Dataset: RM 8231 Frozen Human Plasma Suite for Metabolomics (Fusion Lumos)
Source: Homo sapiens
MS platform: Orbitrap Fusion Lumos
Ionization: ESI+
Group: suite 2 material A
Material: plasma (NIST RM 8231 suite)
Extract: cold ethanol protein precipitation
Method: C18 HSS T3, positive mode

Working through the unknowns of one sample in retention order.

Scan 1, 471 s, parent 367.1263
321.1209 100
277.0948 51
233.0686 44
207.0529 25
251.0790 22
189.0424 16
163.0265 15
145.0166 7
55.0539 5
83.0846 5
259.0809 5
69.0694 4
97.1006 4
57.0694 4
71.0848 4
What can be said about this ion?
Tentative formulas, best first: C12H23N4O7S+, score 0.29; C16H25NaO6P+, score 0.12. Mass differences fit CH2O2 to 321.1209. Low-mass fragments fit 55.0539 C4H7+.

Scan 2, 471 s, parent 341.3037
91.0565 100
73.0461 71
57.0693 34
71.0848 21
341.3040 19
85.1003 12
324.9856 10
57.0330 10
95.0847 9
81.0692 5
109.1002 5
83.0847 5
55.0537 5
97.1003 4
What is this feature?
Composition C21H41O3+; not identified further. A better scan would help confirm this. Much of the strong signal is not assigned to this ion.

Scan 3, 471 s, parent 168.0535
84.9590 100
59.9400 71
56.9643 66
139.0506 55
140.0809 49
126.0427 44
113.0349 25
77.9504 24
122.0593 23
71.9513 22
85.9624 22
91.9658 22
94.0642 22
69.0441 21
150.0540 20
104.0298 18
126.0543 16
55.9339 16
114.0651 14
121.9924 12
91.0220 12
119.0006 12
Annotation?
Mass differences fit C2H2O to 126.0427. Low-mass fragments fit 126.0543 C6H8NO2+, 122.0593 C7H8NO+, 94.0642 C6H8N+.

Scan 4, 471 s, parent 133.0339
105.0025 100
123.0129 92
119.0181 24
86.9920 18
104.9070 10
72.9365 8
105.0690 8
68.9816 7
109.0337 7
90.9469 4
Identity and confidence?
Reads as magnesium adduct ion (MgC3H9O4+). Estimated probability 0.97.

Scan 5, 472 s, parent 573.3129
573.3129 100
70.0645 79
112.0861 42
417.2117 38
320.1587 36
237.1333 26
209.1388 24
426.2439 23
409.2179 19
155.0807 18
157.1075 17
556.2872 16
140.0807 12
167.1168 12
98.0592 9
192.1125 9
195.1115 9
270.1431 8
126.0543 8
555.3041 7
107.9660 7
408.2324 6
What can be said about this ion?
Tentatively NC(N)=NCCCC(N)C(=O)N1CCCC1C(=O)N1CCCC1C(=O)NCC(=O)NC(Cc1ccccc1)C(=O)O or a related isomer (C27H40N8O6, [M+H]+). Estimated probability 0.63.
Annotated peaks: 70.0645 C4H8N+; 98.0592 C5H8NO+; 112.0861 C5H10N3+; 126.0543 C6H8NO2+; 140.0807 C6H10N3O+; 155.0807 C7H11N2O2+; 157.1075 C6H13N4O+; 167.1168 C9H15N2O+; 192.1125 C10H14N3O+; 195.1115 C10H15N2O2+; 209.1388 C10H17N4O+; 237.1333 C11H17N4O2+; 270.1431 C12H20N3O4+; 408.2324 C18H30N7O4+; 573.3129 precursor
Ranked candidates for C27H40N8O6 [M+H]+: 63% NC(N)=NCCCC(N)C(=O)N1CCCC1C(=O)N1CCCC1C(=O)NCC(=O)NC(Cc1ccccc1)C(=O)O; 37% other

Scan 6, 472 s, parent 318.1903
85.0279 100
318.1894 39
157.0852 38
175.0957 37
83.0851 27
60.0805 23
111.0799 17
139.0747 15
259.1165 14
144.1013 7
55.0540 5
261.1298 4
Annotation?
Tentatively the lipid CAR 8:1;O2 (C15H27NO6, [M+H]+). Estimated probability 0.53.
Annotated peaks: 55.0540 C4H7+; 60.0805 C3H10N+; 83.0851 C6H11+; 85.0279 C4H5O2+; 111.0799 C7H11O+; 139.0747 C8H11O2+; 144.1013 C7H14NO2+; 157.0852 C8H13O3+; 175.0957 C8H15O4+; 259.1165 C12H19O6+; 318.1894 precursor

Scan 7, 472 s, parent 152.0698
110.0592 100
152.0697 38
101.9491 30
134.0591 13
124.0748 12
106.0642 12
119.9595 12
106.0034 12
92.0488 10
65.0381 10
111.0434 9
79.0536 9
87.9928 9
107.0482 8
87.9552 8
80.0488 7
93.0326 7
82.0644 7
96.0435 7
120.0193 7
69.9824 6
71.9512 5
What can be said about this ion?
C8H10NO2+; most likely C8H9NO2 as [M+H]+. No structure assigned. Estimated probability 0.85.
Annotated peaks: 65.0381 C5H5+; 79.0536 C6H7+; 80.0488 C5H6N+; 82.0644 C5H8N+; 92.0488 C6H6N+; 93.0326 C6H5O+; 96.0435 C5H6NO+; 106.0642 C7H8N+; 107.0482 C7H7O+; 110.0592 C6H8NO+; 111.0434 C6H7O2+; 124.0748 C7H10NO+; 134.0591 C8H8NO+; 152.0697 precursor
Ranked candidates for C8H9NO2 [M+H]+: 46% Acetaminophen, CC(=O)Nc1ccc(O)cc1; 4% 2-Acetamidophenol, CC(=O)Nc1ccccc1O; 3% N-[(E)-2-(furan-3-yl)ethenyl]acetamide, CC(=O)NC=Cc1ccoc1; 3% 2-acetyl-2-azabicyclo[2.2.1]hept-5-en-3-one, CC(=O)N1C(=O)C2C=CC1C2; 44% other

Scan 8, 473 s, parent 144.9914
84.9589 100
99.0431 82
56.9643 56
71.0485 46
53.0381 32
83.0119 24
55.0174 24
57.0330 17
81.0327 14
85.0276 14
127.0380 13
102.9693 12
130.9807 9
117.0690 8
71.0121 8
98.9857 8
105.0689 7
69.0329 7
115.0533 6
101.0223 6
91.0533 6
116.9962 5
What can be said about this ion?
Low-mass fragments fit 83.0119 C4H3O2+, 71.0121 C3H3O2+.

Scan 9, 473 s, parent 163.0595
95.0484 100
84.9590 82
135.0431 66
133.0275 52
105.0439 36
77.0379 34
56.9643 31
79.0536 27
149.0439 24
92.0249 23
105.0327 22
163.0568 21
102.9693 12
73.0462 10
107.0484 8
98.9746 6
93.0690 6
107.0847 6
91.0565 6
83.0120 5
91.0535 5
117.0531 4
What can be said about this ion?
Tentative composition C6H11O5+.

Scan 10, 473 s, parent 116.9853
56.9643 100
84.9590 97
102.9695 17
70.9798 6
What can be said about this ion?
Reads as inorganic or metal-containing ion. Estimated probability 0.80.

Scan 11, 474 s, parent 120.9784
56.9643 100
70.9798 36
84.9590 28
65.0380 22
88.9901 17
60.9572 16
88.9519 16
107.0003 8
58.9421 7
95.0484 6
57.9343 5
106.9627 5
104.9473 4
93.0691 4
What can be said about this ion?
Mass differences fit CH4O to 88.9519, C2H4O2 to 60.9572.

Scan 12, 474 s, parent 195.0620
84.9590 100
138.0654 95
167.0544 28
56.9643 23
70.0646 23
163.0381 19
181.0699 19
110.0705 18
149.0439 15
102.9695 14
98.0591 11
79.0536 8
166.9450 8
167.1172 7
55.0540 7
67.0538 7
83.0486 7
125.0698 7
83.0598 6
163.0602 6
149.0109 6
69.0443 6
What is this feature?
Low-mass fragments fit 138.0654 C6H8N3O+, 125.0698 C6H9N2O+, 83.0598 C4H7N2+, 83.0486 C5H7O+, 79.0536 C6H7+, 69.0443 C3H5N2+, 67.0538 C5H7+, 55.0540 C4H7+.

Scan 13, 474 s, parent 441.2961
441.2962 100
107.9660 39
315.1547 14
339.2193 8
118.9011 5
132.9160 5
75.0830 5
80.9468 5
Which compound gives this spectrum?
Tentative composition C26H42NaO4+.

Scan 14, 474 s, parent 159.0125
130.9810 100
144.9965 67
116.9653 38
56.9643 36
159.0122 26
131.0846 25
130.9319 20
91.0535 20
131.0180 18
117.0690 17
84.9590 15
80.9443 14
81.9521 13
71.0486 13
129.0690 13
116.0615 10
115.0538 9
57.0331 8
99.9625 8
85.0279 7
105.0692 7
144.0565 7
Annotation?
Mass differences fit CO to 131.0180, C2H4 to 130.9810, C3H6 to 116.9653. Low-mass fragments fit 85.0279 C4H5O2+, 71.0486 C4H7O+, 57.0331 C3H5O+.

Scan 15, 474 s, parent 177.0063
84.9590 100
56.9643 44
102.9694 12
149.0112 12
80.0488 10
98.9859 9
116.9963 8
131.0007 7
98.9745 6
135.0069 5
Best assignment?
Reads as calcium adduct ion (CaC4H9O5+). Estimated probability 0.90.
